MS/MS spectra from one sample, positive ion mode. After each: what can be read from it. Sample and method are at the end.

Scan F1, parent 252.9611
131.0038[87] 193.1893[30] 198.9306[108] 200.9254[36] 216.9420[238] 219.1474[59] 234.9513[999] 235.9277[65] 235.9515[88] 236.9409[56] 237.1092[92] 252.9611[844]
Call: Reads as inorganic or metal-containing ion. Confidence 0.80. Retention 3.6 min.

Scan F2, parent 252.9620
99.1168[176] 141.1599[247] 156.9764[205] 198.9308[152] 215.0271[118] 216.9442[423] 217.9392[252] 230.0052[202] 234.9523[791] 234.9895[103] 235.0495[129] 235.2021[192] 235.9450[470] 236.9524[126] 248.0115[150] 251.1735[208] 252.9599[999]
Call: Reads as inorganic or metal-containing ion. This scan alone may not settle the call. Confidence 0.77. Retention 3.6 min.

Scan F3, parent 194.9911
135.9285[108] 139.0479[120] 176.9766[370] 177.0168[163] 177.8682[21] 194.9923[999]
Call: Reads as inorganic or metal-containing ion. This scan alone may not settle the call. Confidence 0.78. Retention 3.4 min.

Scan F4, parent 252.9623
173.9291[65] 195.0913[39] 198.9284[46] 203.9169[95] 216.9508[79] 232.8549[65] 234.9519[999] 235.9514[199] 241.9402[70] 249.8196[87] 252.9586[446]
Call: Reads as inorganic or metal-containing ion. Confidence 0.80. Retention 3.4 min.

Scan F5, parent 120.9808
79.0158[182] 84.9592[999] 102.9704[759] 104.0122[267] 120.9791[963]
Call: Reads as inorganic or metal-containing ion. This scan alone may not settle the call. Confidence 0.74. Retention 3.7 min.

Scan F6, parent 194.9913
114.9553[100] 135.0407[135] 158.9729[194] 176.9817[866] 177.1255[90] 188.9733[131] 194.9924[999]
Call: Reads as inorganic or metal-containing ion. Confidence 0.80. Retention 3.9 min.

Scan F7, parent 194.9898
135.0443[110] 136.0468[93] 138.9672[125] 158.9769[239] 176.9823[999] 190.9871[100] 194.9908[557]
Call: Reads as inorganic or metal-containing ion. Confidence 0.80. Retention 3.5 min.

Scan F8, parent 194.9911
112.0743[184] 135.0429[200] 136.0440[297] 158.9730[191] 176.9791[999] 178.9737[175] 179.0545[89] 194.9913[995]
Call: Tentative composition C6H4NaO6+. This scan alone may not settle the call. Retention 3.7 min.

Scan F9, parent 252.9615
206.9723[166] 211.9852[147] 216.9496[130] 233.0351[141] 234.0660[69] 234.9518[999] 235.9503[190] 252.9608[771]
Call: Reads as inorganic or metal-containing ion. This scan alone may not settle the call. Confidence 0.78. Retention 3.4 min.

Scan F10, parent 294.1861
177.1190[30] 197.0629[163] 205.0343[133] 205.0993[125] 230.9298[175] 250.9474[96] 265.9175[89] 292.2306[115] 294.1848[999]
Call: Tentative composition C20H24NO+. This scan alone may not settle the call. Retention 3.9 min.

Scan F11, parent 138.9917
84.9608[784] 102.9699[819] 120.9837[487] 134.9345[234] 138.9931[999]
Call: Likely calcium adduct ion: CaCH7O5+. Confidence 0.79. Retention 3.5 min.

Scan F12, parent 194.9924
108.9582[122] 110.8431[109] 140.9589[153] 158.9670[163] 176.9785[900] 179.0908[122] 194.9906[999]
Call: Reads as inorganic or metal-containing ion. Confidence 0.80. Retention 3.6 min.

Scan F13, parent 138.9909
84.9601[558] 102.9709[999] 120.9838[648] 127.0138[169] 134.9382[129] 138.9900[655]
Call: Likely calcium adduct ion: CaCH7O5+. Confidence 0.79. Retention 3.4 min.

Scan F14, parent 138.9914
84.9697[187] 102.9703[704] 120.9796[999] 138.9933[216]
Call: Likely calcium adduct ion: CaCH7O5+. Confidence 0.79. Retention 3.4 min.

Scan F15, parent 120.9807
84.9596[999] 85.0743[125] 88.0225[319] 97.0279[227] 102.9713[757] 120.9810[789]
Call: Reads as inorganic or metal-containing ion. This scan alone may not settle the call. Confidence 0.76. Retention 3.7 min.

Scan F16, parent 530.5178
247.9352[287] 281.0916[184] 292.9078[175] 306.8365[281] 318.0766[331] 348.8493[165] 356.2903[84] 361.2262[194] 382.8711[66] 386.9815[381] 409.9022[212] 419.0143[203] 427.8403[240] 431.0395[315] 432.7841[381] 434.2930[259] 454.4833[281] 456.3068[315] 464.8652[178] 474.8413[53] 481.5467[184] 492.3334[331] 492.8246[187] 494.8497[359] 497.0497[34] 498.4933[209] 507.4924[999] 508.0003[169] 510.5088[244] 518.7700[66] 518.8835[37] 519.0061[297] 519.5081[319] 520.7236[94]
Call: Losses from the precursor: HF to 510.5088, CH4O to 498.4933. Retention 3.4 min.

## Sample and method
MS platform: maXis
Study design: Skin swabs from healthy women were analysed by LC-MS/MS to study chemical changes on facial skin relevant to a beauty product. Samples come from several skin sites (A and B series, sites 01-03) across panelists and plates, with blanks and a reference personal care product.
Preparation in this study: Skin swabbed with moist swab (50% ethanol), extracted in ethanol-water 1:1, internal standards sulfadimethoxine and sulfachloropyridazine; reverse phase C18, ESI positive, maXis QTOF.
Run type: pooled QC
Method: C18 reverse phase, ESI positive, maXis
Study: Shiseido skin samples
Accession: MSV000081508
